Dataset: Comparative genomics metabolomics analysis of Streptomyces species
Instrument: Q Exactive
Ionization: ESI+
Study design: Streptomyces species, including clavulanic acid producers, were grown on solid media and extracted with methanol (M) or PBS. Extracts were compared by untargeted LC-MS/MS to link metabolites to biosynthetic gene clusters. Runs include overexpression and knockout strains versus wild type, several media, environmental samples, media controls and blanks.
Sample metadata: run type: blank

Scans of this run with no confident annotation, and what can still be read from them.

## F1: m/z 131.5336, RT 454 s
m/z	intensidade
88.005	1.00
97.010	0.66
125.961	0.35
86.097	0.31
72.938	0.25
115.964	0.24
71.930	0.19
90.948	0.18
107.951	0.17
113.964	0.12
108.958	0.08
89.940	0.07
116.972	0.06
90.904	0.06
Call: Likely inorganic or metal-containing ion. A better scan would help confirm this.

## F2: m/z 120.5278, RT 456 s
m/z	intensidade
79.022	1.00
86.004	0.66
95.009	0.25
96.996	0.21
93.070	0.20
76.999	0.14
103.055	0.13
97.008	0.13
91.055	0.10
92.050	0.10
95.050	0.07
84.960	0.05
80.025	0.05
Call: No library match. No formula scored well.

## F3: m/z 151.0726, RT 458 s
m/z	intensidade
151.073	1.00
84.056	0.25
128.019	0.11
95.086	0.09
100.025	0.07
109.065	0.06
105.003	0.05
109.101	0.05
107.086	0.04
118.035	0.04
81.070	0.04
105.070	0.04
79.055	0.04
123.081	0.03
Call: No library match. No formula scored well. Fragments with one fitting formula: 109.065 C7H9O+, 95.086 C7H11+, 84.056 C3H6N3+, 81.070 C6H9+, 79.055 C6H7+.

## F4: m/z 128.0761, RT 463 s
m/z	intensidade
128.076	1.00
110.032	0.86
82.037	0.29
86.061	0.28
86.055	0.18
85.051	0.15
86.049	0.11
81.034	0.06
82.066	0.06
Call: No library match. No formula scored well.

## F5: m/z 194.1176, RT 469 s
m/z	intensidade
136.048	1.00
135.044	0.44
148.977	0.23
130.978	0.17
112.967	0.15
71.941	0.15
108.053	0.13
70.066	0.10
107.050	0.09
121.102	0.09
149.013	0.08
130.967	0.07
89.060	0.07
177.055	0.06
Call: Ion C11H16NO2+, likely [M+H]+ of C11H15NO2; structure open. Some main peaks are unassigned, so the spectrum may be mixed.

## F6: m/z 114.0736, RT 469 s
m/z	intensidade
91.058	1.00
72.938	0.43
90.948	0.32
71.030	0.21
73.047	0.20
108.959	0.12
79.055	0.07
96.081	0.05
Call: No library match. No formula scored well.

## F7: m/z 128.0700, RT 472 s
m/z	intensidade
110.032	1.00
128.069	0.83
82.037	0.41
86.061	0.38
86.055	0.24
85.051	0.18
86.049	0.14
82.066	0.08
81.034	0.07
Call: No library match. No formula scored well. Mass differences fit C2H2O to 86.061. Fragments with one fitting formula: 86.061 C4H8NO+, 82.066 C5H8N+, 81.034 C5H5O+.

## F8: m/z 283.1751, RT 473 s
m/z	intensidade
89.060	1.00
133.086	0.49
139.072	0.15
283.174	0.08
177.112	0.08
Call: [M+H]+ of C12H26O7, probably Hexaethylene glycol, OCCOCCOCCOCCOCCOCCO. Class: Organooxygen compounds.
Candidates for C12H26O7 [M+H]+, with the chance of each: Hexaethylene glycol, OCCOCCOCCOCCOCCOCCO: 0.81; none of these: 0.19
Peak formulas, by exact mass: 283.174 C12H27O7+ precursor; 177.112 C8H17O4+; 133.086 C6H13O3+; 89.060 C4H9O2+

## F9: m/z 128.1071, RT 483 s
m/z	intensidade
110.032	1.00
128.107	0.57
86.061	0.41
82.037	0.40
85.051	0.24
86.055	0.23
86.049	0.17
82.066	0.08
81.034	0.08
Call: Ion formula probably C7H14NO+.

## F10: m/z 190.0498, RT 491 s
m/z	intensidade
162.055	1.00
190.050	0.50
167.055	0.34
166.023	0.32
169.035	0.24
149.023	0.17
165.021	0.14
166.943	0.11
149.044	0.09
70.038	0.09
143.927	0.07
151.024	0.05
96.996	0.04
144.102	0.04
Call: Tentatively Kynurenic acid, O=C(O)c1cc(=O)c2ccccc2[nH]1 (C10H7NO3, [M+H]+).
Candidates for C10H7NO3 [M+H]+, with the chance of each: Kynurenic acid, O=C(O)c1cc(=O)c2ccccc2[nH]1: 0.57; (8-hydroxyquinolin-2-yl) formate, O=COc1ccc2cccc(O)c2n1: 0.14; 8-amino-4-hydroxynaphthalene-1,2-dione, Nc1cccc2c1C(=O)C(=O)C=C2O: 0.05; none of these: 0.24
Peak formulas, by exact mass: 190.050 C10H8NO3+ precursor; 162.055 C9H8NO2+ (CO lost); 149.023 C8H5O3+ (C2H3N lost)

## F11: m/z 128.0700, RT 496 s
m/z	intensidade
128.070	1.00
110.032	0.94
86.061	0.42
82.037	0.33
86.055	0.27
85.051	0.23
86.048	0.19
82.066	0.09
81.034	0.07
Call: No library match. No formula scored well. Mass differences fit C2H2O to 86.061. Fragments with one fitting formula: 86.061 C4H8NO+, 82.066 C5H8N+, 81.034 C5H5O+.

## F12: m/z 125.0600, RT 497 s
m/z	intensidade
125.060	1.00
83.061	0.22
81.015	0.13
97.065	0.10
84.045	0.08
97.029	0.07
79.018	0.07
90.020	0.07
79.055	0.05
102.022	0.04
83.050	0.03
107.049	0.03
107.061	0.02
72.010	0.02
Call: Ion formula probably C7H9O2+.

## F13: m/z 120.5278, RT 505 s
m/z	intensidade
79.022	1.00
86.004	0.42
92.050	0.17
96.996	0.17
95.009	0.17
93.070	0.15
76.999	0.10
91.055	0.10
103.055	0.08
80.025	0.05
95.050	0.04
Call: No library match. No formula scored well.

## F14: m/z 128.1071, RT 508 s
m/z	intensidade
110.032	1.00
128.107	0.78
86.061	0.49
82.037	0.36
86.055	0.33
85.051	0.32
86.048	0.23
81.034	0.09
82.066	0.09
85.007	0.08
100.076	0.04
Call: Ion formula probably C7H14NO+.

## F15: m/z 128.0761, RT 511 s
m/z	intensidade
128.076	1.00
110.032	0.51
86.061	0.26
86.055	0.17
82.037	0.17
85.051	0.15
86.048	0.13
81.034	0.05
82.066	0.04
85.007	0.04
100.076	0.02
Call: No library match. No formula scored well.

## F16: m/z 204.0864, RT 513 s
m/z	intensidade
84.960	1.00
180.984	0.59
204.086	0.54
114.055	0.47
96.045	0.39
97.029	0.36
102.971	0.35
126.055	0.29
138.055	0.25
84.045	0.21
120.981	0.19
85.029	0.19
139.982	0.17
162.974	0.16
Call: The ion is C8H14NO5+.

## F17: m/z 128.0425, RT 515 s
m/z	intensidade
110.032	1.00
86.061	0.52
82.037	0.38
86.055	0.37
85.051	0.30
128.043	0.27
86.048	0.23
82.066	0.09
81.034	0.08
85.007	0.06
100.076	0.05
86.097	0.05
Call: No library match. No formula scored well. Mass differences fit H2O to 110.032, CH2O2 to 82.037.

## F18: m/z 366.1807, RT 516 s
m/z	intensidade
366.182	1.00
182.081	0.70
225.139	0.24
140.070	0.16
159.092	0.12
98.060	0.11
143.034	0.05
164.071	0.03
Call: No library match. Candidate ion formulas, none certain: C21H24N3O3+ 0.80. If right, neutral C21H23N3O3, [M+H]+. Assuming C21H24N3O3+: assigned ions: 225.139 C15H17N2+, 182.081 C9H12NO3+, 164.071 C9H10NO2+, 159.092 C10H11N2+, 140.070 C7H10NO2+, 98.060 C5H8NO+.

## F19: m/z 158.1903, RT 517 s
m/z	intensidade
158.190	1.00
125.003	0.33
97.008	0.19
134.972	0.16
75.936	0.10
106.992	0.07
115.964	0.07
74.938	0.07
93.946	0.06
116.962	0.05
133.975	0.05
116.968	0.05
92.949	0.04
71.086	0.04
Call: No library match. No formula scored well. Fragments with one fitting formula: 71.086 C5H11+.

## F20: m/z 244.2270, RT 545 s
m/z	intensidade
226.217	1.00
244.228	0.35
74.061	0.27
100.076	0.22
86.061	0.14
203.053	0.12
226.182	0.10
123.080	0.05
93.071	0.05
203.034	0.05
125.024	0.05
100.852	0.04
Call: Ion C14H30NO2+, likely [M+H]+ of C14H29NO2; structure open.
Peak formulas, by exact mass: 244.228 C14H30NO2+ precursor; 226.217 C14H28NO+ (H2O lost); 123.080 C8H11O+; 100.076 C5H10NO+; 93.071 C7H9+; 86.061 C4H8NO+; 74.061 C3H8NO+

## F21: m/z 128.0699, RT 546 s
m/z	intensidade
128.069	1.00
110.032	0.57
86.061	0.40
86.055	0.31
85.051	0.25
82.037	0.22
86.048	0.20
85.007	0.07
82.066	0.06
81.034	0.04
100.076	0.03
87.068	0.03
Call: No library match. No formula scored well. Mass differences fit C2H2O to 86.061, CH2O2 to 82.066. Fragments with one fitting formula: 100.076 C5H10NO+, 86.061 C4H8NO+, 82.066 C5H8N+, 81.034 C5H5O+.

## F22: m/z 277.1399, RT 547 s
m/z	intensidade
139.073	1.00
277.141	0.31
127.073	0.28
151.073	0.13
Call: The ion at 139.073 would be the monomer if this is a proton-bound dimer. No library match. No formula scored well.

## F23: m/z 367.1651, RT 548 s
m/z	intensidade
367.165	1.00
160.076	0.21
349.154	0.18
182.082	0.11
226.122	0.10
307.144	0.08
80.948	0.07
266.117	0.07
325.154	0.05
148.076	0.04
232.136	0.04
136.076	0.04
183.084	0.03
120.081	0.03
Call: Ion C21H23N2O4+, likely [M+H]+ of C21H22N2O4; structure open.
Candidates for C21H22N2O4 [M+H]+, with the chance of each: Speradine a, CC(=O)C1=C(O)C2C3C4C(=O)N(C)c5cccc(c54)CC3C(C)(C)N2C1=O: 0.23; none of these: 0.77
Peak formulas, by exact mass: 367.165 C21H23N2O4+ precursor; 307.144 C19H19N2O2+ (C2H4O2 lost); 266.117 C17H16NO2+; 226.122 C15H16NO+; 182.082 C9H12NO3+; 160.076 C10H10NO+; 148.076 C9H10NO+; 136.076 C8H10NO+; 120.081 C8H10N+

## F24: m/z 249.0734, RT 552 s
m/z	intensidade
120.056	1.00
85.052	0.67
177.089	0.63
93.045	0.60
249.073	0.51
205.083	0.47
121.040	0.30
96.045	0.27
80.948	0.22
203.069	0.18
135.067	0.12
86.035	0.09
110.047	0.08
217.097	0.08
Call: Ion formula probably C11H14NaO5+. Another ion of the same compound would help confirm this.

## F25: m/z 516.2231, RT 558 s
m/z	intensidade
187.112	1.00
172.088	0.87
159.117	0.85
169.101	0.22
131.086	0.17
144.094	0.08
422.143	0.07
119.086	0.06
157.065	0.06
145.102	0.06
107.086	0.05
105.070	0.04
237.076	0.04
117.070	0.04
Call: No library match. Candidate ion formulas, none certain: C27H34NO9+ 0.52. Assuming C27H34NO9+: peaks explained: 237.076 C12H13O5+, 187.112 C13H15O+, 169.101 C13H13+, 159.117 C12H15+, 157.065 C11H9O+, 145.102 C11H13+, 131.086 C10H11+, 119.086 C9H11+, 117.070 C9H9+, 107.086 C8H11+, 105.070 C8H9+.

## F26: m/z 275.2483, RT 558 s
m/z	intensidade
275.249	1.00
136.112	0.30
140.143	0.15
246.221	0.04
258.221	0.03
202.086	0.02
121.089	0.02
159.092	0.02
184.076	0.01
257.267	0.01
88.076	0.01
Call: Ion C18H31N2+, likely [M+H]+ of C18H30N2; structure open.
Peak formulas, by exact mass: 275.249 C18H31N2+ precursor; 258.221 C18H28N+ (NH3 lost); 246.221 C17H28N+ (CH3N lost); 140.143 C9H18N+; 136.112 C9H14N+

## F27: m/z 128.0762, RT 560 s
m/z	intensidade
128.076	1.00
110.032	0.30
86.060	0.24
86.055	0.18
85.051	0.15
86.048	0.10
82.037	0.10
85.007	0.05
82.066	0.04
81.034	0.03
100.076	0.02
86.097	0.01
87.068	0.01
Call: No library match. No formula scored well.

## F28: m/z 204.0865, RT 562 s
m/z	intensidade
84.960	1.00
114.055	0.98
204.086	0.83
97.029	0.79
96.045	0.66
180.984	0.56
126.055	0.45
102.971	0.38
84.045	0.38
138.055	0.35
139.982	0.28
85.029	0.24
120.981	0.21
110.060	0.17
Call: The ion is C8H14NO5+. Class: Organooxygen compounds. A better scan would help confirm this.
Peak formulas, by exact mass: 204.086 C8H14NO5+ precursor; 138.055 C7H8NO2+ (CH6O3 lost); 126.055 C6H8NO2+ (C2H6O3 lost); 114.055 C5H8NO2+ (C3H6O3 lost); 110.060 C6H8NO+ (C2H6O4 lost); 97.029 C5H5O2+; 96.045 C5H6NO+; 85.029 C4H5O2+; 84.045 C4H6NO+

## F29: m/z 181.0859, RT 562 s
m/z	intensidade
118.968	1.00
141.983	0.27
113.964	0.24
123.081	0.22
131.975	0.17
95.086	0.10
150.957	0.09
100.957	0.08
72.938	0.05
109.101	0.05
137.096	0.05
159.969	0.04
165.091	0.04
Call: Ion formula probably C10H13O3+. Some main peaks are unassigned, so the spectrum may be mixed.
